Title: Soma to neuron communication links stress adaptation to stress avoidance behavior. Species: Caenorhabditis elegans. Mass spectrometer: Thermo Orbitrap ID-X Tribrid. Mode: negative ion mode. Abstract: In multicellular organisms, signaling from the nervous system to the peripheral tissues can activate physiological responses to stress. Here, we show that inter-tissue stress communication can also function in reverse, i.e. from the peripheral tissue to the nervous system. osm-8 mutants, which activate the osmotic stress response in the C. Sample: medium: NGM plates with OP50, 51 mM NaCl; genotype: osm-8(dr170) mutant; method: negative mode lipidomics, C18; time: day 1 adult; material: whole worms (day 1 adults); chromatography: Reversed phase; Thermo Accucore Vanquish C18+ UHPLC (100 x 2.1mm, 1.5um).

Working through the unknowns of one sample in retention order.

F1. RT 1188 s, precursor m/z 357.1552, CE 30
- 59.0138 [999] <C2H3O2->
- 87.0087 [687] <C3H3O3->
- 101.1311 [620]
- 131.1667 [680]
Ion formula probably C17H25O8-. Estimated probability 0.86. The spectrum may be mixed.

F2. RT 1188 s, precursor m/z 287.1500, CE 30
- 59.0138 [999] <C2H3O2->
- 84.9045 [16]
- 94.0374 [19]
- 143.8654 [17]
- 185.9635 [50]
- 203.9732 [87]
- 227.9733 [155]
- 228.9809 [46]
Ion formula probably C14H23O6-. Estimated probability 0.57. The spectrum may be mixed.

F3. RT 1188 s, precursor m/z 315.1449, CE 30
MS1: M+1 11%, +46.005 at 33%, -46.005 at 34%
- 54.0833 [190]
- 59.0139 [999] <C2H3O2->
- 87.0087 [185] <C3H3O3->
- 255.2333 [280]
The ion is C15H23O7-. A better scan would help confirm this. Estimated probability 0.93.

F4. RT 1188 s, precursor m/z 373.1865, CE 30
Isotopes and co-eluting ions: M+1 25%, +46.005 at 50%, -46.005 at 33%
- 59.0138 [999] <C2H3O2->
- 61.9885 [395]
- 84.8829 [154]
- 87.0087 [366] <C3H3O3->
- 112.9862 [238]
- 140.0421 [158]
- 251.1791 [194]
Ion formula probably C18H29O8-. A better scan would help confirm this. Estimated probability 0.88.

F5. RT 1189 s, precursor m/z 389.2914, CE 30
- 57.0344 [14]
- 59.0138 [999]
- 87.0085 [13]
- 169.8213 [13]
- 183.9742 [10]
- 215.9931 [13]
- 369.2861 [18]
Ranked ion formulas (unconfirmed): C21H41O6- (73% of fragment height); C22H37N4O2- (66% of fragment height). The spectrum may be mixed.

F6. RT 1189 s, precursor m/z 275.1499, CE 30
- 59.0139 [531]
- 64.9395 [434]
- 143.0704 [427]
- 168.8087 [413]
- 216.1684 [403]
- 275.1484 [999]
Ion formula probably C13H23O6-. The spectrum may be mixed.

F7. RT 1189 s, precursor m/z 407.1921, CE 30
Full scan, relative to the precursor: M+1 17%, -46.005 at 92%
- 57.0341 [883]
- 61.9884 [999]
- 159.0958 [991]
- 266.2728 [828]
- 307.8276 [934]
Ion formula probably C18H31O10-. A better scan would help confirm this. Much of the strong signal is not assigned to this ion.

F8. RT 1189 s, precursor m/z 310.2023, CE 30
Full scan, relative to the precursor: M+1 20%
- 84.0365 [245]
- 98.0250 [999] <C4H4NO2->
- 110.0555 [238]
- 193.7711 [264]
Ion formula probably C17H28NO4-. Estimated probability 0.80.

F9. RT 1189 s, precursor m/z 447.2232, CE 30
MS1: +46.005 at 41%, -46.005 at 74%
- 59.0138 [999] <C2H3O2->
- 61.9885 [754]
- 87.0087 [704] <C3H3O3->
- 141.0168 [779]
Ion formula probably C21H35O10-. Estimated probability 0.87.

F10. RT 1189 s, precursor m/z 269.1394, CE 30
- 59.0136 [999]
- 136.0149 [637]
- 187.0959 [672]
The ion is C14H21O5-. A better scan would help confirm this. The spectrum may be mixed.

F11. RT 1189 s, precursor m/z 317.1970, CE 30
- 59.0138 [999] <C2H3O2->
- 84.1115 [118]
- 87.0090 [227] <C3H3O3->
- 95.0503 [114] <C6H7O->
- 99.0449 [404] <C5H7O2->
- 113.0606 [172] <C6H9O2->
- 235.9738 [257]
- 317.1996 [247] <precursor>
Ion formula probably C16H29O6-. Estimated probability 0.61. The spectrum may be mixed.

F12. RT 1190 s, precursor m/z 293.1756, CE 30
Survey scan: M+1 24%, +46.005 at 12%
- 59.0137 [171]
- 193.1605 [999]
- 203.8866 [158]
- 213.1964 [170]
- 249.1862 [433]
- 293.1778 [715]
Neutral losses: CO2 to 249.1862.

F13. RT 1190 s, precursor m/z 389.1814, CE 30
- 59.0138 [999] <C2H3O2->
- 61.9884 [13]
- 65.0820 [10]
- 87.0088 [20]
- 94.9265 [12]
- 133.0332 [12]
- 167.8405 [10]
- 258.1301 [10]
- 299.0257 [12]
- 369.2813 [27]
Ion formula probably C18H29O9-. Estimated probability 0.67. The spectrum may be mixed.

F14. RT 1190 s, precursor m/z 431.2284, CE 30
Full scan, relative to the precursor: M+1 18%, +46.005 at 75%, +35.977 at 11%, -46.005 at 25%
- 59.0138 [999] <C2H3O2->
- 65.9970 [324]
- 248.0910 [303]
- 260.3043 [318]
- 287.1782 [322]
The ion is C21H35O9-. A better scan would help confirm this. Estimated probability 0.93.

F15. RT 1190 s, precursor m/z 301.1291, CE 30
- 55.0781 [211]
- 59.0106 [222]
- 59.0137 [999] <C2H3O2->
- 66.9034 [215]
- 72.9930 [242] <C2HO3->
- 87.0084 [233] <C3H3O3->
- 121.0296 [767] <C7H5O2- (C7H16O5 lost)>
- 215.7879 [242]
- 225.0700 [232]
Ion formula probably C14H21O7-. Estimated probability 0.59. The spectrum may be mixed.

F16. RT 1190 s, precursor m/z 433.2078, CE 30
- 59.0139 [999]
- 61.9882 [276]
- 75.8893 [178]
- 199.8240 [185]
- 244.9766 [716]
Ion formula probably C20H33O10-. A better scan would help confirm this. Much of the strong signal is not assigned to this ion. The spectrum may be mixed.

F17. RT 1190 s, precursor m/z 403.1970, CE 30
- 59.0137 [999] <C2H3O2->
- 63.9831 [242]
- 113.0616 [305] <C6H9O2->
- 133.0092 [212]
- 153.1703 [230]
- 315.9066 [230]
- 340.2429 [246]
Ion formula probably C19H31O9-. A better scan would help confirm this. Estimated probability 0.88. The spectrum may be mixed.

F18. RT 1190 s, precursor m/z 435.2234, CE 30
- 59.0140 [999] <C2H3O2->
- 93.1124 [378]
- 97.0659 [730] <C6H9O->
- 99.0456 [472] <C5H7O2->
- 255.2342 [999]
Ion formula probably C20H35O10-. A better scan would help confirm this. Estimated probability 0.83. The spectrum may be mixed.

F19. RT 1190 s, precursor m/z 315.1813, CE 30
- 50.9074 [162]
- 59.0138 [999] <C2H3O2->
- 82.9676 [171]
- 87.0088 [313] <C3H3O3->
- 92.0034 [182]
- 278.8337 [167]
- 315.1831 [326] <precursor>
The ion is C16H27O6-. A better scan would help confirm this. Estimated probability 0.97. The spectrum may be mixed.

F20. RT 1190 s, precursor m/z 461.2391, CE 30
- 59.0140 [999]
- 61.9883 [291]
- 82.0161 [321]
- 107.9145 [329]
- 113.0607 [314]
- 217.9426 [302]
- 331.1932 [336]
Ion formula probably C22H37O10-. The spectrum may be mixed.

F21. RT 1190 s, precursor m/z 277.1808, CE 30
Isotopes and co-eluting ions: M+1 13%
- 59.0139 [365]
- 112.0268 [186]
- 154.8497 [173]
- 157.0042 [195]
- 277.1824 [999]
Ion formula probably C17H25O3-.

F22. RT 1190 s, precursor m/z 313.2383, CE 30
- 59.0139 [999] <C2H3O2->
- 91.0224 [983]
- 313.2377 [871] <precursor>
The ion is C18H33O4-. A better scan would help confirm this. Estimated probability 0.94. The spectrum may be mixed.

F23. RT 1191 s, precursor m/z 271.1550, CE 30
- 59.0138 [976] <C2H3O2->
- 62.9643 [824]
- 271.1530 [999] <precursor>
Ion formula probably C14H23O5-. A better scan would help confirm this. Estimated probability 0.85. The spectrum may be mixed.

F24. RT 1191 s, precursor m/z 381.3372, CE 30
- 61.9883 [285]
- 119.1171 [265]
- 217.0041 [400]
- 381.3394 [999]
Ion formula probably C24H45O3-. The spectrum may be mixed.

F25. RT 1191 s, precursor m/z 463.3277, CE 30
- 59.0137 [999] <C2H3O2->
- 61.9882 [253]
- 143.9298 [221]
- 172.7990 [200]
- 273.9009 [209]
- 283.2639 [895] <C18H35O2- (C6H12O6 lost)>
- 376.0447 [198]
- 403.3080 [326]
- 417.8818 [194]
- 461.7739 [185]
Ion formula probably C24H47O8-. Another ion of the same compound would help confirm this. Estimated probability 0.84. The spectrum may be mixed.

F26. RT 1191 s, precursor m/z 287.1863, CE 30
- 59.0138 [999] <C2H3O2->
- 87.0091 [24]
- 185.9630 [50]
- 203.9730 [112]
- 227.9734 [165]
- 228.9812 [47]
Ion formula probably C15H27O5-. Another ion of the same compound would help confirm this. Estimated probability 0.74. The spectrum may be mixed.

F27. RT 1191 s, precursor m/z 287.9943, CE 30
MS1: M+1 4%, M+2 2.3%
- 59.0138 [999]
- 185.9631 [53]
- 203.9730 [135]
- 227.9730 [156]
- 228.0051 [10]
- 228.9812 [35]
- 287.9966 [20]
Neutral losses: C2H4O2 to 227.9730. Ranked ion formulas (unconfirmed): C8H8N3O5P2- (96% of fragment height). If right, neutral C8H9N3O5P2, [M-H]-. If C8H8N3O5P2-: main product ions: 227.9730 C6H4N3O3P2-, 203.9730 C4H4N3O3P2-, 59.0138 C2H3O2-.

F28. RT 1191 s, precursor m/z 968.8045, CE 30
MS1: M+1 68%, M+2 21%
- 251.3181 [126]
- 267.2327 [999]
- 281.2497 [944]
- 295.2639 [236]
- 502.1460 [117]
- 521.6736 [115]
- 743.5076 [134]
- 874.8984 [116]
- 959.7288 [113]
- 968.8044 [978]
Ion formula probably C57H111NO8P-.

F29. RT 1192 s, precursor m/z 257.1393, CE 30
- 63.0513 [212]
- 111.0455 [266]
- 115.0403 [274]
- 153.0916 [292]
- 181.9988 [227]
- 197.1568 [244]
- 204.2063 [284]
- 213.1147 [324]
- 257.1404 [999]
The ion is C13H21O5-. A better scan would help confirm this. The spectrum may be mixed.
